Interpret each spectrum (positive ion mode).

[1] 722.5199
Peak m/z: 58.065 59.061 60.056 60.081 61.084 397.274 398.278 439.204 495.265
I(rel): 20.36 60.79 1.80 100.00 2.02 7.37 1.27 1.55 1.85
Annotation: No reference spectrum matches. Formula: undetermined. By mass alone: 60.081 C3H10N+, 59.061 C2H7N2+, 58.065 C3H8N+. It comes off at 11.3 min.

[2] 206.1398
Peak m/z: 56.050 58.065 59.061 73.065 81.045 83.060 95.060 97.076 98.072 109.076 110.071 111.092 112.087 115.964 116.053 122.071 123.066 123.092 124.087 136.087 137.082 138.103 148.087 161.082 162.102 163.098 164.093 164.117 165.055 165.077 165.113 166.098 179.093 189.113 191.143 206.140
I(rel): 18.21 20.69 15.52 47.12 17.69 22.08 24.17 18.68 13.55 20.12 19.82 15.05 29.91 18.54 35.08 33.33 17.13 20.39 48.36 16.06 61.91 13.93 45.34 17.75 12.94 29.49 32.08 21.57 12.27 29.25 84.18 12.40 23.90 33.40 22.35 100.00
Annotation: Ion formula probably C10H16N5+. It comes off at 11.3 min.
Peaks: 206.140 C10H16N5+ (precursor); 189.113 C10H13N4+ loss of NH3; 165.113 C8H13N4+ loss of C2H3N; 164.117 C9H14N3+ loss of CH2N2; 164.093 C7H10N5+ loss of C3H6; 163.098 C8H11N4+ loss of C2H5N; 162.102 C9H12N3+ loss of CH4N2; 161.082 C8H9N4+ loss of C2H7N; 148.087 C8H10N3+ loss of C2H6N2; 138.103 C7H12N3+ loss of C3H4N2; 137.082 C6H9N4+ loss of C4H7N; 136.087 C7H10N3+ loss of C3H6N2; 124.087 C6H10N3+ loss of C4H6N2; 123.092 C7H11N2+ loss of C3H5N3; 123.066 C5H7N4+ loss of C5H9N; 122.071 C6H8N3+ loss of C4H8N2; 112.087 C5H10N3+ loss of C5H6N2; 111.092 C6H11N2+ loss of C4H5N3; 110.071 C5H8N3+ loss of C5H8N2; 109.076 C6H9N2+ loss of C4H7N3; 98.072 C4H8N3+; 97.076 C5H9N2+; 95.060 C5H7N2+; 83.060 C4H7N2+; 81.045 C4H5N2+; 59.061 C2H7N2+; 58.065 C3H8N+; 56.050 C3H6N+

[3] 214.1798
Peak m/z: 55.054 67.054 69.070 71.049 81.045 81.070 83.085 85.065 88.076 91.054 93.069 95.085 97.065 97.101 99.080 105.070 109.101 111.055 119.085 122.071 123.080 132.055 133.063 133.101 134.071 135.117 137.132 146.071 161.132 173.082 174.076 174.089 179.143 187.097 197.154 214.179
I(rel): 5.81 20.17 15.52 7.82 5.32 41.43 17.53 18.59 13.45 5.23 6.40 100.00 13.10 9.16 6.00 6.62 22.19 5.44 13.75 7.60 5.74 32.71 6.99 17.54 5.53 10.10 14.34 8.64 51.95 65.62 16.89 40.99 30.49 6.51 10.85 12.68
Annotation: Likely formula C12H20O2 ([M+NH4]+, ion C12H24NO2+). It comes off at 11.3 min.
Peaks: 214.179 C12H24NO2+ (precursor); 197.154 C12H21O2+ loss of NH3; 179.143 C12H19O+ loss of H2O + NH3; 161.132 C12H17+ loss of 2 H2O + NH3; 137.132 C10H17+ loss of C2H7NO2; 135.117 C10H15+ loss of C2H9NO2; 133.101 C10H13+ loss of C2H11NO2; 119.085 C9H11+ loss of C3H13NO2; 109.101 C8H13+; 105.070 C8H9+; 99.080 C6H11O+; 97.101 C7H13+; 97.065 C6H9O+; 95.085 C7H11+; 93.069 C7H9+; 91.054 C7H7+; 85.065 C5H9O+; 83.085 C6H11+; 81.070 C6H9+; 71.049 C4H7O+; 69.070 C5H9+; 67.054 C5H7+; 55.054 C4H7+

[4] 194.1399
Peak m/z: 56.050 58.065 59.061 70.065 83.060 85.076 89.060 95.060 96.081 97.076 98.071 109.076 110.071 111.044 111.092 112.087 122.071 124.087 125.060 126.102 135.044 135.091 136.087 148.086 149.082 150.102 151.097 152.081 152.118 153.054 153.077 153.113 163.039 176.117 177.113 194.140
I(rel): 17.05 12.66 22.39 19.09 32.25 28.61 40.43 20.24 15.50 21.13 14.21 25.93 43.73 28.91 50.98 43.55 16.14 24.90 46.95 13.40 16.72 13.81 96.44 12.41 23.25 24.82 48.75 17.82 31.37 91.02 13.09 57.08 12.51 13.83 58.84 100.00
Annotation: Ion formula probably C9H16N5+. It comes off at 11.3 min.
Peaks: 194.140 C9H16N5+ (precursor); 153.113 C7H13N4+ loss of C2H3N; 152.118 C8H14N3+ loss of CH2N2; 151.097 C7H11N4+ loss of C2H5N; 150.102 C8H12N3+ loss of CH4N2; 149.082 C7H9N4+ loss of C2H7N; 148.086 C8H10N3+ loss of CH6N2; 136.087 C7H10N3+ loss of C2H6N2; 135.091 C8H11N2+ loss of CH5N3; 126.102 C6H12N3+ loss of C3H4N2; 124.087 C6H10N3+ loss of C3H6N2; 122.071 C6H8N3+ loss of C3H8N2; 112.087 C5H10N3+ loss of C4H6N2; 111.092 C6H11N2+ loss of C3H5N3; 110.071 C5H8N3+ loss of C4H8N2; 109.076 C6H9N2+ loss of C3H7N3; 98.071 C4H8N3+ loss of C5H8N2; 97.076 C5H9N2+ loss of C4H7N3; 96.081 C6H10N+ loss of C3H6N4; 95.060 C5H7N2+ loss of C4H9N3; 85.076 C4H9N2+; 83.060 C4H7N2+; 70.065 C4H8N+; 59.061 C2H7N2+; 58.065 C3H8N+; 56.050 C3H6N+

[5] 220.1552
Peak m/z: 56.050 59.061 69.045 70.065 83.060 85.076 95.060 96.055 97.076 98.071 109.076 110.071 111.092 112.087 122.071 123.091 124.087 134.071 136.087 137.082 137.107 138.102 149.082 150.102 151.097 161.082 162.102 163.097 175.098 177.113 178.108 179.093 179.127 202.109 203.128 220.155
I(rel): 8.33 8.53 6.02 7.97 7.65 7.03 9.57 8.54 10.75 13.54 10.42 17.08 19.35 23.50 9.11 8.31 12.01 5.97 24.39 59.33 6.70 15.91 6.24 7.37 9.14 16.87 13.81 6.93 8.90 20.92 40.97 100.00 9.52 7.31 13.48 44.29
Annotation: Ion formula probably C11H18N5+. It comes off at 11.3 min.
Peaks: 220.155 C11H18N5+ (precursor); 203.128 C11H15N4+ loss of NH3; 178.108 C8H12N5+ loss of C3H6; 175.098 C9H11N4+ loss of C2H7N; 163.097 C8H11N4+ loss of C3H7N; 162.102 C9H12N3+ loss of C2H6N2; 161.082 C8H9N4+ loss of C3H9N; 151.097 C7H11N4+ loss of C4H7N; 150.102 C8H12N3+ loss of C3H6N2; 149.082 C7H9N4+ loss of C4H9N; 138.102 C7H12N3+ loss of C4H6N2; 137.107 C8H13N2+ loss of C3H5N3; 137.082 C6H9N4+ loss of C5H9N; 136.087 C7H10N3+ loss of C4H8N2; 134.071 C7H8N3+ loss of C4H10N2; 124.087 C6H10N3+ loss of C5H8N2; 123.091 C7H11N2+ loss of C4H7N3; 122.071 C6H8N3+ loss of C5H10N2; 112.087 C5H10N3+; 111.092 C6H11N2+; 110.071 C5H8N3+; 109.076 C6H9N2+; 98.071 C4H8N3+; 97.076 C5H9N2+; 96.055 C4H6N3+; 95.060 C5H7N2+; 85.076 C4H9N2+; 83.060 C4H7N2+; 70.065 C4H8N+; 69.045 C3H5N2+; 59.061 C2H7N2+; 56.050 C3H6N+

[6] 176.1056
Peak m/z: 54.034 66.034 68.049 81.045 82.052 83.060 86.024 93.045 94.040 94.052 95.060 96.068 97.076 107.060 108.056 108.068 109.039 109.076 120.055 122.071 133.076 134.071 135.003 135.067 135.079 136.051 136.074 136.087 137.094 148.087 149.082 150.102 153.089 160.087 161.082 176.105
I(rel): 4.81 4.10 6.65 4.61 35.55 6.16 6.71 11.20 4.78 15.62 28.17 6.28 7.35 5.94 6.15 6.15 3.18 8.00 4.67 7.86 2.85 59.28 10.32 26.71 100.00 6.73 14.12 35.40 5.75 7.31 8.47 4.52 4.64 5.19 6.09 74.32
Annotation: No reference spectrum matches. Formula: undetermined. By mass alone: 161.082 C8H9N4+, 160.087 C9H10N3+, 149.082 C7H9N4+, 148.087 C8H10N3+, 136.087 C7H10N3+, 135.067 C6H7N4+, 134.071 C7H8N3+, 122.071 C6H8N3+, 109.076 C6H9N2+, 108.056 C5H6N3+, 107.060 C6H7N2+, 68.049 C4H6N+. It comes off at 11.4 min.

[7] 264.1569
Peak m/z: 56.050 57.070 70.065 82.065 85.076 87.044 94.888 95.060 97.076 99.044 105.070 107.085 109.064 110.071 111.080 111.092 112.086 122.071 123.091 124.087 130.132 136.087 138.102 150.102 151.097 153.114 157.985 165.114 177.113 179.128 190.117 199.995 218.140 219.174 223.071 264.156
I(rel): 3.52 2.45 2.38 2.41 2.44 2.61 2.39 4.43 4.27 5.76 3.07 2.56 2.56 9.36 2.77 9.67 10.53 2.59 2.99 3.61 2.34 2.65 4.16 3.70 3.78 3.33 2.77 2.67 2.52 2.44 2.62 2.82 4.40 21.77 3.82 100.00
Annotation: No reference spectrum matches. Formula: undetermined. By mass alone: 165.114 C8H13N4+, 151.097 C7H11N4+, 112.086 C5H10N3+, 111.092 C6H11N2+, 111.080 C7H11O+, 109.064 C7H9O+, 107.085 C8H11+, 99.044 C5H7O2+, 97.076 C5H9N2+, 87.044 C4H7O2+, 85.076 C4H9N2+, 82.065 C5H8N+, 70.065 C4H8N+, 57.070 C4H9+, 56.050 C3H6N+. It comes off at 11.4 min.

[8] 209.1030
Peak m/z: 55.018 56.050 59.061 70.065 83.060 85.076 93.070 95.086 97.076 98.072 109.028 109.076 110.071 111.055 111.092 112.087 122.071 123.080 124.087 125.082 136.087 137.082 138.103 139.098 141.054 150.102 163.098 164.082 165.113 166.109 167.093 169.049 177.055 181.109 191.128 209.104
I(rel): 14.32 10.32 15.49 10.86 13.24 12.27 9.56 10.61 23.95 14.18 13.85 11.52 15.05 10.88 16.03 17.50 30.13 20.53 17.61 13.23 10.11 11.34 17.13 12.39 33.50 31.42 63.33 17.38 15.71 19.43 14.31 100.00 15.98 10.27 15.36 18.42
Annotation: Ion formula probably C9H13N4O2+. This scan alone may not settle the call. It comes off at 11.4 min.
Peaks: 209.104 C9H13N4O2+ (precursor); 181.109 C8H13N4O+ loss of CO; 167.093 C7H11N4O+ loss of C2H2O; 165.113 C8H13N4+ loss of CO2; 164.082 C8H10N3O+ loss of CH3NO; 163.098 C8H11N4+ loss of CH2O2; 150.102 C8H12N3+ loss of CHNO2; 139.098 C6H11N4+ loss of C3H2O2; 138.103 C7H12N3+ loss of C2HNO2; 137.082 C6H9N4+ loss of C3H4O2; 136.087 C7H10N3+ loss of C2H3NO2; 125.082 C5H9N4+ loss of C4H4O2; 124.087 C6H10N3+ loss of C3H3NO2; 122.071 C6H8N3+ loss of C3H5NO2; 112.087 C5H10N3+ loss of C4H3NO2; 111.092 C6H11N2+ loss of C3H2N2O2; 111.055 C5H7N2O+ loss of C4H6N2O; 110.071 C5H8N3+ loss of C4H5NO2; 109.076 C6H9N2+; 109.028 C6H5O2+; 98.072 C4H8N3+; 97.076 C5H9N2+; 95.086 C7H11+; 93.070 C7H9+; 85.076 C4H9N2+; 83.060 C4H7N2+; 70.065 C4H8N+; 59.061 C2H7N2+; 56.050 C3H6N+; 55.018 C3H3O+

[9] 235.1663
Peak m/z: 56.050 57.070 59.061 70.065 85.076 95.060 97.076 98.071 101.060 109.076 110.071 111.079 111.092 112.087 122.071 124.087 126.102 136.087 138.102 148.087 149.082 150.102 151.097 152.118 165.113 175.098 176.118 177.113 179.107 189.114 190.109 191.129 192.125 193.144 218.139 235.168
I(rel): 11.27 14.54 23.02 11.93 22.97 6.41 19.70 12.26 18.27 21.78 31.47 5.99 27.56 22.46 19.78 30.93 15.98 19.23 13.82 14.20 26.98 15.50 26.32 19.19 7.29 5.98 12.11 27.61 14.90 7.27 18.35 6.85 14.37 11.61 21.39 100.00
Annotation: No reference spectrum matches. Candidate ion formulas, none certain: C11H19N6+ 0.74. If C11H19N6+: main product ions: 218.139 C11H16N5+, 193.144 C10H17N4+, 192.125 C9H14N5+, 191.129 C10H15N4+, 190.109 C9H12N5+, 189.114 C10H13N4+, 176.118 C10H14N3+, 175.098 C9H11N4+, 165.113 C8H13N4+, 152.118 C8H14N3+, 151.097 C7H11N4+, 150.102 C8H12N3+, 149.082 C7H9N4+, 148.087 C8H10N3+, 138.102 C7H12N3+, 136.087 C7H10N3+, 126.102 C6H12N3+, 124.087 C6H10N3+, 122.071 C6H8N3+, 112.087 C5H10N3+, 111.092 C6H11N2+, 110.071 C5H8N3+, 109.076 C6H9N2+, 98.071 C4H8N3+, 97.076 C5H9N2+, 95.060 C5H7N2+, 85.076 C4H9N2+, 70.065 C4H8N+, 59.061 C2H7N2+, 57.070 C4H9+, 56.050 C3H6N+. Losses from the precursor: NH3 to 218.139, C2H7N to 190.109. It comes off at 11.4 min.

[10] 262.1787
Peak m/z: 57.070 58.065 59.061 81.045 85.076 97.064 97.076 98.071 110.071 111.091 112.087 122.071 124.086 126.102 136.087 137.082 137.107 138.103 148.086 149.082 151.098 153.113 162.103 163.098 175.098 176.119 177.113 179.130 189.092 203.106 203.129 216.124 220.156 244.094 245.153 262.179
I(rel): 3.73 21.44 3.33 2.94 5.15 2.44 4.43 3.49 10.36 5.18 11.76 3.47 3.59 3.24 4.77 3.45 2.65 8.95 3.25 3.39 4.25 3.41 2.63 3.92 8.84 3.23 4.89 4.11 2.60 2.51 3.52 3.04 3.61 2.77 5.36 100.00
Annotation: Ion formula probably C16H24NO2+. This scan alone may not settle the call. It comes off at 11.4 min.

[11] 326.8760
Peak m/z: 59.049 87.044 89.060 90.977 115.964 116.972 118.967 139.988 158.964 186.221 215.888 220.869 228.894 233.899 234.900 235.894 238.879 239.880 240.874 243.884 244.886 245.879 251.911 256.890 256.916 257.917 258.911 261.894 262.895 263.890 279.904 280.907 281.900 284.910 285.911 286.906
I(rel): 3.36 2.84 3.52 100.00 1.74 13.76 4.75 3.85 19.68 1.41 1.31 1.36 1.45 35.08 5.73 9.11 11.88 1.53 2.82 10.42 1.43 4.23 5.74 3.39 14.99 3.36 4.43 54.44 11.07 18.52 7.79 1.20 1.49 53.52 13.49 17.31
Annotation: Likely inorganic or metal-containing ion. It comes off at 11.4 min.

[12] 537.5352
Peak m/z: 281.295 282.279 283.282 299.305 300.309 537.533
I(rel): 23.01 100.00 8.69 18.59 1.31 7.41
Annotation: [M+H]+ of C34H68N2O2; a weak lead is N-[2-(hexadecanoylamino)ethyl]hexadecanamide, CCCCCCCCCCCCCCCC(=O)NCCNC(=O)CCCCCCCCCCCCCCC or something close to it. Class: Fatty Acyls. It comes off at 11.5 min.
Structure candidates for C34H68N2O2 [M+H]+, most likely first: N-[2-(hexadecanoylamino)ethyl]hexadecanamide, CCCCCCCCCCCCCCCC(=O)NCCNC(=O)CCCCCCCCCCCCCCC: 68%; something else: 32%
Peaks: 537.533 C34H69N2O2+ (precursor); 299.305 C18H39N2O+; 282.279 C18H36NO+; 281.295 C18H37N2+

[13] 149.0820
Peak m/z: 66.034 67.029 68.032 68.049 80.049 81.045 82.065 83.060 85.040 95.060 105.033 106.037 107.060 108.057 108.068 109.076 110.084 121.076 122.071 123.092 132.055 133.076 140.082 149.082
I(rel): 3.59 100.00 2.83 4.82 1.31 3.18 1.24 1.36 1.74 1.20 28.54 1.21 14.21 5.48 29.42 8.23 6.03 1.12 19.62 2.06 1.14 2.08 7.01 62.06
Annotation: Likely formula C7H8N4 ([M+H]+, ion C7H9N4+). It comes off at 11.5 min.
Structure candidates for C7H8N4 [M+H]+, most likely first: (4,6-Dimethylpyrimidin-2-yl)cyanamide, Cc1cc(C)nc(NC#N)n1: 9%; (2,6-dimethylpyrimidin-4-yl)cyanamide, Cc1cc(NC#N)nc(C)n1: 9%; 5,7-dimethyl-[1,2,4]triazolo[1,5-a]pyrimidine, Cc1cc(C)n2ncnc2n1: 6%; something else: 76%
Peaks: 149.082 C7H9N4+ (precursor); 122.071 C6H8N3+ loss of HCN; 109.076 C6H9N2+ loss of CN2; 108.068 C6H8N2+•; 107.060 C6H7N2+ loss of CH2N2; 68.049 C4H6N+ loss of C3H3N3; 67.029 C3H3N2+ loss of C4H6N2

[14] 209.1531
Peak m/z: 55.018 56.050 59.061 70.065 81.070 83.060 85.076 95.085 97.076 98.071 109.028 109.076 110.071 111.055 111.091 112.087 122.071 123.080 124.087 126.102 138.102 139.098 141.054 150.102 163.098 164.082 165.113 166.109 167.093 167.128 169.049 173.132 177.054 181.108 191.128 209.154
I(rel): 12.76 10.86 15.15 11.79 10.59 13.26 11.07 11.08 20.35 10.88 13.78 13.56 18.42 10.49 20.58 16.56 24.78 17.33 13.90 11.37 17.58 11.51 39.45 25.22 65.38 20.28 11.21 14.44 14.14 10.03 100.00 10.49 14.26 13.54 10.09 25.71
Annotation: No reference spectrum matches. Formula: undetermined. Losses from the precursor: 2 H2O to 173.132. By mass alone: 150.102 C8H12N3+, 138.102 C7H12N3+, 109.028 C6H5O2+, 95.085 C7H11+, 81.070 C6H9+, 59.061 C2H7N2+, 55.018 C3H3O+. It comes off at 11.6 min.

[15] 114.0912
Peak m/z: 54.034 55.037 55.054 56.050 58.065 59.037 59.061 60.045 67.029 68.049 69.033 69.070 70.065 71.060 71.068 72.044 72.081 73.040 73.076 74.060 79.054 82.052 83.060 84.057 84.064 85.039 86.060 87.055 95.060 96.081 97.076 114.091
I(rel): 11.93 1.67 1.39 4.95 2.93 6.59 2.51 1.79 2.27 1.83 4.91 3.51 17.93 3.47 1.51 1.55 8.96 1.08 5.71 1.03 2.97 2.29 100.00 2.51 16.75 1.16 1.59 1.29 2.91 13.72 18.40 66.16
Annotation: Likely formula C6H11NO ([M+H]+, ion C6H12NO+). It comes off at 11.6 min.

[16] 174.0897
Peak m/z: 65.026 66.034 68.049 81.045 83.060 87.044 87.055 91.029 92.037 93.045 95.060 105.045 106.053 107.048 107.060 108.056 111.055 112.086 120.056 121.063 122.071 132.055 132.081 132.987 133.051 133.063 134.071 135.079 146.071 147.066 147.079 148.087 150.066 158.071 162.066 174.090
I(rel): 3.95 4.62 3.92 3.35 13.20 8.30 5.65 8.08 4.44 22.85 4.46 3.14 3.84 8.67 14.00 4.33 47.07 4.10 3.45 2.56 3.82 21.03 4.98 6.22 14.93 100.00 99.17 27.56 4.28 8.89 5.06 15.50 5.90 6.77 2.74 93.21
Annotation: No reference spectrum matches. Formula: undetermined. By mass alone: 158.071 C9H8N3+, 147.066 C7H7N4+, 134.071 C7H8N3+, 133.051 C6H5N4+, 132.055 C7H6N3+, 107.060 C6H7N2+. It comes off at 11.6 min.

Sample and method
Source given for the study: built environment
Mass spectrometer: Q Exactive
This injection: setting: research building; extract: 50% ethanol; surface location: floor_lab; material: linoleum surface swab; method: C18 positive ESI Q Exactive Plus
Dataset: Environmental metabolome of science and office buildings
Tags: built environment
